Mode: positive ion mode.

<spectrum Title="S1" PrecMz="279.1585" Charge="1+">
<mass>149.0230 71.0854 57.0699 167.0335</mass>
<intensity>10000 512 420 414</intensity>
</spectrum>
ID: [M+H]+ of C16H22O4; best candidate, uncertain: MEHP, CCCCC(CC)COC(=O)c1ccccc1C(=O)O. Class: Benzene and substituted derivatives. Observed at 30.5 min. Collision energy 30.
Candidates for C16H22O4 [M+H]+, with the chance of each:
  67% MEHP, CCCCC(CC)COC(=O)c1ccccc1C(=O)O
  4% Octyl hydrogen phthalate, CCCCCCCCOC(=O)c1ccccc1C(=O)O
  29% other
Peak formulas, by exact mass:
  m/z 57.0699 C4H9+
  m/z 71.0854 C5H11+
  m/z 149.0230 C8H5O3+ (loss of C8H18O)
  m/z 167.0335 C8H7O4+ (loss of C8H16)

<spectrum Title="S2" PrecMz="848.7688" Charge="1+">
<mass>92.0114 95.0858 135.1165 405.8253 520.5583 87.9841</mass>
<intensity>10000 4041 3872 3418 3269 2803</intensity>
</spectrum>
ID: Ion formula C53H102NO6+; adduct and structure open. A better scan would help confirm this. Observed at 30.5 min. Collision energy 30.

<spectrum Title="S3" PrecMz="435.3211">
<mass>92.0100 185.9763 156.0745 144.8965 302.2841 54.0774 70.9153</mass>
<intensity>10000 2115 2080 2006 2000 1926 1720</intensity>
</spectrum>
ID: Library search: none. Formula candidates: C25H43N2O4+ (score 0.19, explains 39%). Observed at 30.5 min. Collision energy 30.

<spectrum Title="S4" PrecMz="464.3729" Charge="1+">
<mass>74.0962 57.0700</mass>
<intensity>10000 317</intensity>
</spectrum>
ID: Best ion formula, uncertain: C28H50NO4+. Observed at 30.6 min. Collision energy 30.
Peak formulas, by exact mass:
  m/z 74.0962 C4H12N+

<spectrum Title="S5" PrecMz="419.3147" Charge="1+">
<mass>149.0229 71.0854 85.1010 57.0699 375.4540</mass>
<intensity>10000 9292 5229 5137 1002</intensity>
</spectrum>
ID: Likely formula C26H42O4 ([M+H]+, ion C26H43O4+). Class: Benzene and substituted derivatives. Observed at 30.6 min. Collision energy 30.
Candidates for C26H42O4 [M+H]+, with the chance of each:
  30% Diisononyl phthalate, CC(C)CCCCCCOC(=O)c1ccccc1C(=O)OCCCCCCC(C)C
  5% Bis(3,5,5-trimethylhexyl) phthalate, CC(CCOC(=O)c1ccccc1C(=O)OCCC(C)CC(C)(C)C)CC(C)(C)C
  3% bis(2,4-dimethylheptyl) benzene-1,2-dicarboxylate, CCCC(C)CC(C)COC(=O)c1ccccc1C(=O)OCC(C)CC(C)CCC
  62% other
Peak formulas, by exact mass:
  m/z 57.0699 C4H9+
  m/z 71.0854 C5H11+
  m/z 85.1010 C6H13+
  m/z 149.0229 C8H5O3+

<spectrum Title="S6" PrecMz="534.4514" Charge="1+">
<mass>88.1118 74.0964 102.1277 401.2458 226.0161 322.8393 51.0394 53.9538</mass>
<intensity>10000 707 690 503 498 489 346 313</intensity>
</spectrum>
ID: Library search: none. Formula candidates: C33H60NO4+ (score 0.76, explains 60%). If C33H60NO4+: fragments: 102.1277 C6H16N+, 88.1118 C5H14N+, 74.0964 C4H12N+. Observed at 30.6 min. Collision energy 30.

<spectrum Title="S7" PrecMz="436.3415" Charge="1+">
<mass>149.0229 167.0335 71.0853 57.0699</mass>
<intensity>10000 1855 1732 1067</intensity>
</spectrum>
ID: Likely formula C26H42O4 ([M+NH4]+, ion C26H46NO4+). Class: Benzene and substituted derivatives. Observed at 30.6 min. Collision energy 30.
Candidates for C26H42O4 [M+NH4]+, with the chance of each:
  11% Dinonyl phthalate, CCCCCCCCCOC(=O)c1ccccc1C(=O)OCCCCCCCCC
  5% Octyl decyl phthalate, CCCCCCCCCCOC(=O)c1ccccc1C(=O)OCCCCCCCC
  4% 1-O-heptyl 2-O-undecyl benzene-1,2-dicarboxylate, CCCCCCCCCCCOC(=O)c1ccccc1C(=O)OCCCCCCC
  3% bis(2-ethylheptyl) benzene-1,2-dicarboxylate, CCCCCC(CC)COC(=O)c1ccccc1C(=O)OCC(CC)CCCCC
  77% other
Peak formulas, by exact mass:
  m/z 57.0699 C4H9+
  m/z 71.0853 C5H11+
  m/z 149.0229 C8H5O3+
  m/z 167.0335 C8H7O4+

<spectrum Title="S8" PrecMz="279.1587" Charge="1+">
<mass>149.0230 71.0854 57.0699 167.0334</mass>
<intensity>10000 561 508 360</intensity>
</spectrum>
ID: [M+H]+ of C16H22O4; best candidate, uncertain: MEHP, CCCCC(CC)COC(=O)c1ccccc1C(=O)O. Class: Benzene and substituted derivatives. Observed at 30.6 min. Collision energy 30.
Candidates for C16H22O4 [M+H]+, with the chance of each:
  66% MEHP, CCCCC(CC)COC(=O)c1ccccc1C(=O)O
  4% Octyl hydrogen phthalate, CCCCCCCCOC(=O)c1ccccc1C(=O)O
  30% other
Peak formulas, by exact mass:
  m/z 57.0699 C4H9+
  m/z 71.0854 C5H11+
  m/z 149.0230 C8H5O3+ (loss of C8H18O)

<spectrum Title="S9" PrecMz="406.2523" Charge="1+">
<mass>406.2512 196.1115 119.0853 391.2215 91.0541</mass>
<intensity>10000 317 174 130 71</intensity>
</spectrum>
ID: [M+H]+ of C30H31N, probably diAMS, CC(C)(c1ccccc1)c1ccc(Nc2ccc(C(C)(C)c3ccccc3)cc2)cc1. Class: Benzene and substituted derivatives. Observed at 30.6 min. Collision energy 30.
Candidates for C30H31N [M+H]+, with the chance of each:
  85% diAMS, CC(C)(c1ccccc1)c1ccc(Nc2ccc(C(C)(C)c3ccccc3)cc2)cc1
  15% other
Peak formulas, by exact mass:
  m/z 91.0541 C7H7+
  m/z 119.0853 C9H11+ (*C(C)(C)c1ccccc1)
  m/z 196.1115 C14H14N+
  m/z 406.2512 C30H32N+ precursor

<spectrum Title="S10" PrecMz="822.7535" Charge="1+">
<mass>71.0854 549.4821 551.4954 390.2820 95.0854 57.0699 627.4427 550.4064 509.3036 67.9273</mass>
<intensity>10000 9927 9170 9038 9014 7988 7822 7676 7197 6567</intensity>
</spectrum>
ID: Best ion formula, uncertain: C51H100NO6+. Observed at 30.6 min. Collision energy 30.

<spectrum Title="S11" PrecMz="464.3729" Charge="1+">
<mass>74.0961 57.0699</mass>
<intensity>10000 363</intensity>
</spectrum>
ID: Best ion formula, uncertain: C28H50NO4+. Observed at 30.7 min. Collision energy 30.
Peak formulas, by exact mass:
  m/z 74.0961 C4H12N+

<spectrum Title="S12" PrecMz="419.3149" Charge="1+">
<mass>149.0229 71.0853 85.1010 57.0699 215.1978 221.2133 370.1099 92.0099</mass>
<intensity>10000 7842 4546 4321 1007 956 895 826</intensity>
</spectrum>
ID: Likely formula C26H42O4 ([M+H]+, ion C26H43O4+). Class: Benzene and substituted derivatives. Observed at 30.7 min. Collision energy 30.
Candidates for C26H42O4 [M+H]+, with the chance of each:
  30% Diisononyl phthalate, CC(C)CCCCCCOC(=O)c1ccccc1C(=O)OCCCCCCC(C)C
  5% Bis(3,5,5-trimethylhexyl) phthalate, CC(CCOC(=O)c1ccccc1C(=O)OCCC(C)CC(C)(C)C)CC(C)(C)C
  3% bis(2,4-dimethylheptyl) benzene-1,2-dicarboxylate, CCCC(C)CC(C)COC(=O)c1ccccc1C(=O)OCC(C)CC(C)CCC
  62% other
Peak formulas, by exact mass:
  m/z 57.0699 C4H9+
  m/z 71.0853 C5H11+
  m/z 85.1010 C6H13+
  m/z 149.0229 C8H5O3+

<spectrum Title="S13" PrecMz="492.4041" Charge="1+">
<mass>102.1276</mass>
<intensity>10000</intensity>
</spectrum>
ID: Best ion formula, uncertain: C30H54NO4+. Observed at 30.7 min. Collision energy 30.

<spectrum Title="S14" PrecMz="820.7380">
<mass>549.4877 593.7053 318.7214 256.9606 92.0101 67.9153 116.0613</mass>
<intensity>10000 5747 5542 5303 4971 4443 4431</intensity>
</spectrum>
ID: Best ion formula, uncertain: C51H98NO6+. Observed at 30.7 min. Collision energy 30.

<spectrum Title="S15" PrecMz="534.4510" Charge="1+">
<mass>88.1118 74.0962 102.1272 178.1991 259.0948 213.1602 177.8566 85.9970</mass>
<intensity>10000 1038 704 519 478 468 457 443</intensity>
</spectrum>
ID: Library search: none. Formula candidates: C33H60NO4+ (score 0.88, explains 68%). If C33H60NO4+: assigned ions: 102.1272 C6H16N+, 88.1118 C5H14N+, 74.0962 C4H12N+. Observed at 30.7 min. Collision energy 30.

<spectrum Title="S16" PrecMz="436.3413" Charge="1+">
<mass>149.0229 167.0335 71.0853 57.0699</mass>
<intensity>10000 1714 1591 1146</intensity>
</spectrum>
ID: Likely formula C26H42O4 ([M+NH4]+, ion C26H46NO4+). Class: Benzene and substituted derivatives. Observed at 30.7 min. Collision energy 30.
Candidates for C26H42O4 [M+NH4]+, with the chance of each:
  11% Dinonyl phthalate, CCCCCCCCCOC(=O)c1ccccc1C(=O)OCCCCCCCCC
  5% Octyl decyl phthalate, CCCCCCCCCCOC(=O)c1ccccc1C(=O)OCCCCCCCC
  4% 1-O-heptyl 2-O-undecyl benzene-1,2-dicarboxylate, CCCCCCCCCCCOC(=O)c1ccccc1C(=O)OCCCCCCC
  3% bis(2-ethylheptyl) benzene-1,2-dicarboxylate, CCCCCC(CC)COC(=O)c1ccccc1C(=O)OCC(CC)CCCCC
  77% other
Peak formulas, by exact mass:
  m/z 57.0699 C4H9+
  m/z 71.0853 C5H11+
  m/z 149.0229 C8H5O3+
  m/z 167.0335 C8H7O4+

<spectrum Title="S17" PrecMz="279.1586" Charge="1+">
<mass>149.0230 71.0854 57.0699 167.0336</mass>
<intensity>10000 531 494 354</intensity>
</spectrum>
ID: [M+H]+ of C16H22O4; best candidate, uncertain: MEHP, CCCCC(CC)COC(=O)c1ccccc1C(=O)O. Class: Benzene and substituted derivatives. Observed at 30.7 min. Collision energy 30.
Candidates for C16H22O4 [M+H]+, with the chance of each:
  66% MEHP, CCCCC(CC)COC(=O)c1ccccc1C(=O)O
  4% Octyl hydrogen phthalate, CCCCCCCCOC(=O)c1ccccc1C(=O)O
  30% other
Peak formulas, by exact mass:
  m/z 57.0699 C4H9+
  m/z 71.0854 C5H11+
  m/z 149.0230 C8H5O3+ (loss of C8H18O)

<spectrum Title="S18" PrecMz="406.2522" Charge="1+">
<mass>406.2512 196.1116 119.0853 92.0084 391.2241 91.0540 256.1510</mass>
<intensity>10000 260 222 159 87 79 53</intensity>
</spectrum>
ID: [M+H]+ of C30H31N; best candidate, uncertain: diAMS, CC(C)(c1ccccc1)c1ccc(Nc2ccc(C(C)(C)c3ccccc3)cc2)cc1. Class: Benzene and substituted derivatives. Observed at 30.7 min. Collision energy 30.
Candidates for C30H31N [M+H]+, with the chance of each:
  68% diAMS, CC(C)(c1ccccc1)c1ccc(Nc2ccc(C(C)(C)c3ccccc3)cc2)cc1
  32% other
Peak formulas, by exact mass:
  m/z 91.0540 C7H7+
  m/z 119.0853 C9H11+
  m/z 196.1116 C14H14N+
  m/z 406.2512 C30H32N+ precursor

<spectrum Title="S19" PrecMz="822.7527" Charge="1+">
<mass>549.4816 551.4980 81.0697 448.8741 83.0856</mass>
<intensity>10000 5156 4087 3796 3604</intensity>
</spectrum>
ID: Ion formula C51H100NO6+; adduct and structure open. Much of the strong signal is not assigned to this ion. Observed at 30.7 min. Collision energy 30.

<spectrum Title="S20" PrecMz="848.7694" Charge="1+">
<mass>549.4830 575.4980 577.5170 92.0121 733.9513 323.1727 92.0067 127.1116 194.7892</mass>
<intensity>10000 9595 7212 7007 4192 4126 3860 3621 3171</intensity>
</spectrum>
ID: Ion formula C53H102NO6+; adduct and structure open. Observed at 30.8 min. Collision energy 30.

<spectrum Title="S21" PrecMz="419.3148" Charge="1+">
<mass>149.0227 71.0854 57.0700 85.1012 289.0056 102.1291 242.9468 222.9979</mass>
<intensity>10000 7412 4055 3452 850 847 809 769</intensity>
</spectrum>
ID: Likely formula C26H42O4 ([M+H]+, ion C26H43O4+). Class: Benzene and substituted derivatives. Observed at 30.8 min. Collision energy 30.
Candidates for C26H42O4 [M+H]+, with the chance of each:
  30% Diisononyl phthalate, CC(C)CCCCCCOC(=O)c1ccccc1C(=O)OCCCCCCC(C)C
  5% Bis(3,5,5-trimethylhexyl) phthalate, CC(CCOC(=O)c1ccccc1C(=O)OCCC(C)CC(C)(C)C)CC(C)(C)C
  3% bis(2,4-dimethylheptyl) benzene-1,2-dicarboxylate, CCCC(C)CC(C)COC(=O)c1ccccc1C(=O)OCC(C)CC(C)CCC
  62% other
Peak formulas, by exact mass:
  m/z 57.0700 C4H9+
  m/z 71.0854 C5H11+
  m/z 85.1012 C6H13+
  m/z 149.0227 C8H5O3+

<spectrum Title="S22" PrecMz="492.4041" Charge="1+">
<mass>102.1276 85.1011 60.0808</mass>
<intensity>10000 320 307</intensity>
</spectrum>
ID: Best ion formula, uncertain: C30H54NO4+. Observed at 30.8 min. Collision energy 30.

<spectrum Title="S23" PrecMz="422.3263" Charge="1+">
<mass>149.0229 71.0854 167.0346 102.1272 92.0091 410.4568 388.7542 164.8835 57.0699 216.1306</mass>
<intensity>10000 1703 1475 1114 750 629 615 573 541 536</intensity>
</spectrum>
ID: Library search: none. No formula scored well. By mass alone: 102.1272 C6H16N+, 71.0854 C5H11+, 57.0699 C4H9+. Observed at 30.8 min. Collision energy 30.

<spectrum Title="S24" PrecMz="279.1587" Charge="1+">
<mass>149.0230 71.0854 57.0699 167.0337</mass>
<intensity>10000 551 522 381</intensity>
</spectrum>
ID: [M+H]+ of C16H22O4; best candidate, uncertain: MEHP, CCCCC(CC)COC(=O)c1ccccc1C(=O)O. Class: Benzene and substituted derivatives. Observed at 30.8 min. Collision energy 30.
Candidates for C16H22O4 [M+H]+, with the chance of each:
  66% MEHP, CCCCC(CC)COC(=O)c1ccccc1C(=O)O
  4% Octyl hydrogen phthalate, CCCCCCCCOC(=O)c1ccccc1C(=O)O
  30% other
Peak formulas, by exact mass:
  m/z 57.0699 C4H9+
  m/z 71.0854 C5H11+
  m/z 149.0230 C8H5O3+ (loss of C8H18O)

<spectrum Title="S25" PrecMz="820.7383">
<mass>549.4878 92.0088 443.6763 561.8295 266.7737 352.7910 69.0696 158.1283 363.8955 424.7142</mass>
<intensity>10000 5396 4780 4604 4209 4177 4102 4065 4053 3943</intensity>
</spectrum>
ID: Likely formula C51H94O6 ([M+NH4]+, ion C51H98NO6+). Much of the strong signal is not assigned to this ion. Observed at 30.8 min. Collision energy 30.

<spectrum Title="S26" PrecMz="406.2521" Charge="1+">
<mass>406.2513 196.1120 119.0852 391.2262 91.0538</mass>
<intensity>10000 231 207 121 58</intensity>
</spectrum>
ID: [M+H]+ of C30H31N; probably diAMS, CC(C)(c1ccccc1)c1ccc(Nc2ccc(C(C)(C)c3ccccc3)cc2)cc1 or a near isomer. Class: Benzene and substituted derivatives. Observed at 30.9 min. Collision energy 30.
Candidates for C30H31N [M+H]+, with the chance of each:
  43% diAMS, CC(C)(c1ccccc1)c1ccc(Nc2ccc(C(C)(C)c3ccccc3)cc2)cc1
  57% other
Peak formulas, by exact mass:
  m/z 91.0538 C7H7+
  m/z 119.0852 C9H11+
  m/z 196.1120 C14H14N+
  m/z 406.2513 C30H32N+ precursor

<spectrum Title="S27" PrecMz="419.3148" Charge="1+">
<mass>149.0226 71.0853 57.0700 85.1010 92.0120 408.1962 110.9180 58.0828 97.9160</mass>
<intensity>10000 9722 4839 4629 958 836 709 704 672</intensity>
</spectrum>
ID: Likely formula C26H42O4 ([M+H]+, ion C26H43O4+). Class: Benzene and substituted derivatives. Observed at 30.9 min. Collision energy 30.
Candidates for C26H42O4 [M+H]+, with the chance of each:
  30% Diisononyl phthalate, CC(C)CCCCCCOC(=O)c1ccccc1C(=O)OCCCCCCC(C)C
  5% Bis(3,5,5-trimethylhexyl) phthalate, CC(CCOC(=O)c1ccccc1C(=O)OCCC(C)CC(C)(C)C)CC(C)(C)C
  3% bis(2,4-dimethylheptyl) benzene-1,2-dicarboxylate, CCCC(C)CC(C)COC(=O)c1ccccc1C(=O)OCC(C)CC(C)CCC
  62% other
Peak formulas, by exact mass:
  m/z 57.0700 C4H9+
  m/z 71.0853 C5H11+
  m/z 85.1010 C6H13+
  m/z 149.0226 C8H5O3+

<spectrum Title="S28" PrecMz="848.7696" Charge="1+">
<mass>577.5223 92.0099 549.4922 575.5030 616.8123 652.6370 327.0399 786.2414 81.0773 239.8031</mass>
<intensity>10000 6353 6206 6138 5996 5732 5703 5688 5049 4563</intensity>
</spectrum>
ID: Ion formula C53H102NO6+; adduct and structure open. Observed at 30.9 min. Collision energy 30.

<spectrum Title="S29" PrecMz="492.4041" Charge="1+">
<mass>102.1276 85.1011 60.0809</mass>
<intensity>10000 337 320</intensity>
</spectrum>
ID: Best ion formula, uncertain: C30H54NO4+. Observed at 30.9 min. Collision energy 30.

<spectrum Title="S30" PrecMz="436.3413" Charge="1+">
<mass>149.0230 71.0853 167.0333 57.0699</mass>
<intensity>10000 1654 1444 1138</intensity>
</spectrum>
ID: Likely formula C26H42O4 ([M+NH4]+, ion C26H46NO4+). Class: Benzene and substituted derivatives. Observed at 30.9 min. Collision energy 30.
Candidates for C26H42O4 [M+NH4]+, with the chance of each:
  11% Dinonyl phthalate, CCCCCCCCCOC(=O)c1ccccc1C(=O)OCCCCCCCCC
  5% Octyl decyl phthalate, CCCCCCCCCCOC(=O)c1ccccc1C(=O)OCCCCCCCC
  4% 1-O-heptyl 2-O-undecyl benzene-1,2-dicarboxylate, CCCCCCCCCCCOC(=O)c1ccccc1C(=O)OCCCCCCC
  3% bis(2-ethylheptyl) benzene-1,2-dicarboxylate, CCCCCC(CC)COC(=O)c1ccccc1C(=O)OCC(CC)CCCCC
  77% other
Peak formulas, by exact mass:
  m/z 57.0699 C4H9+
  m/z 71.0853 C5H11+
  m/z 149.0230 C8H5O3+
  m/z 167.0333 C8H7O4+

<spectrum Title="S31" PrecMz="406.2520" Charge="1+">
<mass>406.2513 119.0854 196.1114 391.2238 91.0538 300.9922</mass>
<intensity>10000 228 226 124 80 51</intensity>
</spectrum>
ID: [M+H]+ of C30H31N, probably diAMS, CC(C)(c1ccccc1)c1ccc(Nc2ccc(C(C)(C)c3ccccc3)cc2)cc1. Class: Benzene and substituted derivatives. Observed at 31.0 min. Collision energy 30.
Candidates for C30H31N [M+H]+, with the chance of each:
  85% diAMS, CC(C)(c1ccccc1)c1ccc(Nc2ccc(C(C)(C)c3ccccc3)cc2)cc1
  15% other
Peak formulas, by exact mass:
  m/z 91.0538 C7H7+
  m/z 119.0854 C9H11+ (*C(C)(C)c1ccccc1)
  m/z 196.1114 C14H14N+
  m/z 406.2513 C30H32N+ precursor

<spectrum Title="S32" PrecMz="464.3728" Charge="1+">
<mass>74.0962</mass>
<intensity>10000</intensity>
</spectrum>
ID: Best ion formula, uncertain: C28H50NO4+. Observed at 31.0 min. Collision energy 30.
Peak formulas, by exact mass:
  m/z 74.0962 C4H12N+

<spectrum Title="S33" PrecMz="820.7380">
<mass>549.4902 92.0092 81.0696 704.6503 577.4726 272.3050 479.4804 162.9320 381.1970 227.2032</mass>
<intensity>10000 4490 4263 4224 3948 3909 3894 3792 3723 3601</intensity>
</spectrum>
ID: Best ion formula, uncertain: C51H98NO6+. Observed at 31.0 min. Collision energy 30.

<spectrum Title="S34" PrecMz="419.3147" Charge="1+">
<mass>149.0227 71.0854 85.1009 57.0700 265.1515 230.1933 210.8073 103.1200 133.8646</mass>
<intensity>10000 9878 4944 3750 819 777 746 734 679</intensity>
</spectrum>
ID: Likely formula C26H42O4 ([M+H]+, ion C26H43O4+). Class: Benzene and substituted derivatives. Observed at 31.0 min. Collision energy 30.
Candidates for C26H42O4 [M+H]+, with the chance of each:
  30% Diisononyl phthalate, CC(C)CCCCCCOC(=O)c1ccccc1C(=O)OCCCCCCC(C)C
  5% Bis(3,5,5-trimethylhexyl) phthalate, CC(CCOC(=O)c1ccccc1C(=O)OCCC(C)CC(C)(C)C)CC(C)(C)C
  3% bis(2,4-dimethylheptyl) benzene-1,2-dicarboxylate, CCCC(C)CC(C)COC(=O)c1ccccc1C(=O)OCC(C)CC(C)CCC
  62% other
Peak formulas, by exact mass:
  m/z 57.0700 C4H9+
  m/z 71.0854 C5H11+
  m/z 85.1009 C6H13+
  m/z 149.0227 C8H5O3+

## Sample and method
Organism: Mus musculus
Acquired on: Thermo Q Exactive Orbitrap
This injection: time: 96 h; genotype: Bckdha knockout; strain: 3T3-L1; dose: 100 uM; treatment: iso-FA 16:0[D7] tracer; material: differentiated adipocytes (cultured cells); cobalamin: 500 nM
Project: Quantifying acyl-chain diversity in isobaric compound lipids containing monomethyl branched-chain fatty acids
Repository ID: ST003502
